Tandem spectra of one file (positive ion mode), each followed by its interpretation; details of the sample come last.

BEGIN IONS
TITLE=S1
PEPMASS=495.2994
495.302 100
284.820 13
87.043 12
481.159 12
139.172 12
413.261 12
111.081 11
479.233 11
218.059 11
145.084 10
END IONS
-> Ion formula probably C31H40N2NaO2+. Another ion of the same compound would help confirm this. Elutes at 9.8 min.

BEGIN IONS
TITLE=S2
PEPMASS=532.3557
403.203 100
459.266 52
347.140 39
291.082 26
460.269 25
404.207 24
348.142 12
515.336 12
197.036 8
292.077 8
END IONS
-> Ion formula probably C31H51NO4P+. Another ion of the same compound would help confirm this. Elutes at 9.6 min.

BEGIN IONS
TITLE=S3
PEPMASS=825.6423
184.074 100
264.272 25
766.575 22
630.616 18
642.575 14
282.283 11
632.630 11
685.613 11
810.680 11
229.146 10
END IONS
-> Ion formula probably C47H90N2O7P+. Elutes at 9.4 min.

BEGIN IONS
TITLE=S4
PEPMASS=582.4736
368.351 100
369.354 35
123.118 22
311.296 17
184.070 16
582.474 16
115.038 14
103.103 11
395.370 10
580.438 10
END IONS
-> Main product ions: 368.351 C23H46NO2+, 311.296 C20H39O2+, 123.118 C9H15+, 115.038 C5H7O3+. Ion formula probably C34H64NO6+. Elutes at 9.0 min.

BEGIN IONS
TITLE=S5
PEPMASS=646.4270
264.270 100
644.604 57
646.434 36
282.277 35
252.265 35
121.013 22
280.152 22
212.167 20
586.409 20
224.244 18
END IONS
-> Neutral losses: C2H4O2 to 586.409. Elutes at 9.7 min.

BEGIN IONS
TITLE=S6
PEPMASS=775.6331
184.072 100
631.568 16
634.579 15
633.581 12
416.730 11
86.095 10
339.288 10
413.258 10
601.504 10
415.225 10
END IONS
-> Main product ions: 634.579 C40H76NO4+, 339.288 C21H39O3+, 184.072 C5H15NO4P+. Ion formula probably C43H88N2O7P+. Elutes at 9.1 min.

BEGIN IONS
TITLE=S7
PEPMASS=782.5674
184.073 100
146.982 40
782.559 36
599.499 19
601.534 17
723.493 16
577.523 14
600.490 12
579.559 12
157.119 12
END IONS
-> Peaks explained: 723.493 C41H72O8P+, 184.073 C5H15NO4P+. Likely formula C44H80NO8P ([M+H]+, ion C44H81NO8P+). Elutes at 9.5 min.

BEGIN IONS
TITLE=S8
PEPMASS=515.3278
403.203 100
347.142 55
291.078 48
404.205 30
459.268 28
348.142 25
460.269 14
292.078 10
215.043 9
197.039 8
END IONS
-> Fragment formulas: 459.268 C27H40O4P+, 403.203 C23H32O4P+, 347.142 C19H24O4P+, 291.078 C15H16O4P+. Likely formula C31H47O4P ([M+H]+, ion C31H48O4P+). Elutes at 9.6 min.
Structure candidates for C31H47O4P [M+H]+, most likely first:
- CC(=O)CP(=O)(Oc1ccc(C(C)(C)C)cc1C(C)(C)C)Oc1ccc(C(C)(C)C)cc1C(C)(C)C (in silico) 0.06
- CC(C)(C)c1cc2c(c(C(C)(C)C)c1)OP(=O)(O)Oc1c(cc(C(C)(C)C)cc1C(C)(C)C)CCC2 0.06
- not listed 0.88

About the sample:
Source given for the study: Homo sapiens
MS platform: maXis
Preparation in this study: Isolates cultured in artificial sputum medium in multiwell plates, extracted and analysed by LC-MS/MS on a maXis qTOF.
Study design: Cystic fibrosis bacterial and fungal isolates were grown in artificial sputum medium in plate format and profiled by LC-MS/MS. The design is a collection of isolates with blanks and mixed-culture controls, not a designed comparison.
Medium: artificial sputum medium
Material: culture
Title: CF Strains ASM Media
Tags: Cystic Fibrosis, isolates, pathogen
